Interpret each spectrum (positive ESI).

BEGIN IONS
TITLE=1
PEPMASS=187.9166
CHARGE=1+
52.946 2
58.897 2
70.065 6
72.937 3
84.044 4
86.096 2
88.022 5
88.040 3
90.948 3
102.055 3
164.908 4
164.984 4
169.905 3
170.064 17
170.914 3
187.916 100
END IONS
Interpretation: Reads as inorganic or metal-containing ion. A better scan would help confirm this. RT = 0.5 min

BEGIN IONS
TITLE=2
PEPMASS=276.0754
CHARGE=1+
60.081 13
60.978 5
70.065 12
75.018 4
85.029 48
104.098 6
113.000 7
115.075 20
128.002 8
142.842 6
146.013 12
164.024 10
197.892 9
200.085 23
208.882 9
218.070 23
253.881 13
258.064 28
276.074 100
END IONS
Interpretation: Precursor loses H2O to 258.064. By mass alone: 115.075 C6H11O2+, 85.029 C4H5O2+, 70.065 C4H8N+, 60.081 C3H10N+. RT = 0.6 min

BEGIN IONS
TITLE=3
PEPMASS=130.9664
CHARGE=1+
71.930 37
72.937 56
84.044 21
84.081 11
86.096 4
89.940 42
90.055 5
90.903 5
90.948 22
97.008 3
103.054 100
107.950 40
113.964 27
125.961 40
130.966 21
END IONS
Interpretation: Reads as iron adduct ion (FeC2H5NO2+). RT = 0.6 min

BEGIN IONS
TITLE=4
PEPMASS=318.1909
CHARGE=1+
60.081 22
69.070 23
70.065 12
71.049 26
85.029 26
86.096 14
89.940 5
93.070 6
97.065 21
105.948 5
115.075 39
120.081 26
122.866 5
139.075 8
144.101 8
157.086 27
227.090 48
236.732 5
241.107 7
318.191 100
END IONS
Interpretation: Tentative composition C15H28NO6+. RT = 0.6 min.
Annotated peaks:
60.081: C3H10N+
69.070: C5H9+
70.065: C4H8N+
71.049: C4H7O+
85.029: C4H5O2+
86.096: C5H12N+
93.070: C7H9+
97.065: C6H9O+
115.075: C6H11O2+
120.081: C8H10N+
139.075: C8H11O2+
144.101: C7H14NO2+
157.086: C8H13O3+
241.107: C12H17O5+ loss of C3H11NO
318.191: C15H28NO6+ precursor

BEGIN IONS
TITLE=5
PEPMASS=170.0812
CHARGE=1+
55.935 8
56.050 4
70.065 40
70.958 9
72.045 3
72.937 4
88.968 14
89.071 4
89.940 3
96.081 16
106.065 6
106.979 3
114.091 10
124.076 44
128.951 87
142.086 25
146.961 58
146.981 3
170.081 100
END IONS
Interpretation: Tentative composition C8H12NO3+. RT = 0.6 min

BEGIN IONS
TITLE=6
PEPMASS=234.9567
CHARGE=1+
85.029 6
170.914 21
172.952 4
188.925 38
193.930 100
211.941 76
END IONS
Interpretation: Reads as inorganic or metal-containing ion. RT = 0.6 min

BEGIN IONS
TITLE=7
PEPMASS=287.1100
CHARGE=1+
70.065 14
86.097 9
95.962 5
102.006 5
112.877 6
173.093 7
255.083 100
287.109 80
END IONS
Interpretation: Precursor loses CH4O to 255.083. By mass alone: 86.097 C5H12N+, 70.065 C4H8N+. RT = 0.6 min

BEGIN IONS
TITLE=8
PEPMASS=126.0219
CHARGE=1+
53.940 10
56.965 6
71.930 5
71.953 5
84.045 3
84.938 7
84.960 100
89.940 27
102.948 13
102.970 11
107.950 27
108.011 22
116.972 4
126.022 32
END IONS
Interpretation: C2H7NO3S, seen as [M+H]+; assigned to Taurine, NCCS(=O)(=O)O. Much of the strong signal is not assigned to this ion. RT = 0.6 min

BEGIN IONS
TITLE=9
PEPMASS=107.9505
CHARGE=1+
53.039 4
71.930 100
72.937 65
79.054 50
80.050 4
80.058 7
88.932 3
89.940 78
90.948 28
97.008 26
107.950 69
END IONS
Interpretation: Reads as inorganic or metal-containing ion. RT = 0.6 min

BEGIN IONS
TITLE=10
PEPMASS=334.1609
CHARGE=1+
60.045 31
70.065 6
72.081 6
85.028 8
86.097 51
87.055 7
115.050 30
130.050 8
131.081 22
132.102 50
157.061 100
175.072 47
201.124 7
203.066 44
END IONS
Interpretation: [M+H]+ of C13H23N3O7; a weak lead is Ser-Asp-Leu, CC(C)CC(NC(=O)C(CC(=O)O)NC(=O)C(N)CO)C(=O)O or something close to it. Likely class: Polypeptides. RT = 0.6 min.
Annotated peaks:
60.045: C2H6NO+
70.065: C4H8N+
72.081: C4H10N+
85.028: C4H5O2+
86.097: C5H12N+
87.055: C3H7N2O+
115.050: C4H7N2O2+
130.050: C5H8NO3+
131.081: C5H11N2O2+
132.102: C6H14NO2+
157.061: C6H9N2O3+
175.072: C6H11N2O4+
201.124: C9H17N2O3+
203.066: C7H11N2O5+
Chance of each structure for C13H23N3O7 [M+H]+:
Ser-Asp-Leu, CC(C)CC(NC(=O)C(CC(=O)O)NC(=O)C(N)CO)C(=O)O: 23%
Ser-Asp-Ile, CCC(C)C(NC(=O)C(CC(=O)O)NC(=O)C(N)CO)C(=O)O: 8%
other: 69%

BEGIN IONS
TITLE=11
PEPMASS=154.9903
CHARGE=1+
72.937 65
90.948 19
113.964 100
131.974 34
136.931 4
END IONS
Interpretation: Reads as inorganic or metal-containing ion. RT = 0.6 min

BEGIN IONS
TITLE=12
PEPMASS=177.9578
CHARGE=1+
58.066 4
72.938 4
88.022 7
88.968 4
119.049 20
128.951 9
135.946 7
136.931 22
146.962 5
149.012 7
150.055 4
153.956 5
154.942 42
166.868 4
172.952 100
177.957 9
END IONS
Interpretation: Reads as inorganic or metal-containing ion. RT = 0.6 min

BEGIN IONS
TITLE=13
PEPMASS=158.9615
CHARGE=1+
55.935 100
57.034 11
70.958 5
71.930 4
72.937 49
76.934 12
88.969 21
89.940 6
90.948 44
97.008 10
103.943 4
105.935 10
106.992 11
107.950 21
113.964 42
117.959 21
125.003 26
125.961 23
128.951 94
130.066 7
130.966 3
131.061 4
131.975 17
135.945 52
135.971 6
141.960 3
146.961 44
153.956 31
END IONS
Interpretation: Reads as inorganic or metal-containing ion. RT = 0.7 min

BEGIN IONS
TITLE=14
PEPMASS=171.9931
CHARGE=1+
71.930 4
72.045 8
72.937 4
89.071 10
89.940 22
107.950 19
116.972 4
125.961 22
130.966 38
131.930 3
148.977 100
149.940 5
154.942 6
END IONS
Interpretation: Reads as inorganic or metal-containing ion. RT = 0.7 min

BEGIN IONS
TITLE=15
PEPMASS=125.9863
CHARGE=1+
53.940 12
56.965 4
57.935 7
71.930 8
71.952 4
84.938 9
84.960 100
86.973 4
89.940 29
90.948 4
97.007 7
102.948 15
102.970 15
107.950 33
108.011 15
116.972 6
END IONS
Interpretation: Reads as inorganic or metal-containing ion. RT = 0.7 min

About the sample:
Species: Mus musculus
Acquired on: Q Exactive
Run details: method: C18 reverse phase, positive ESI, Q Exactive; material: kidney; sex: female; extract: methanol-water (1:1)
Project: ABX 3D Mouse Plates 17-21
Keywords: Antibiotics, mouse models
MassIVE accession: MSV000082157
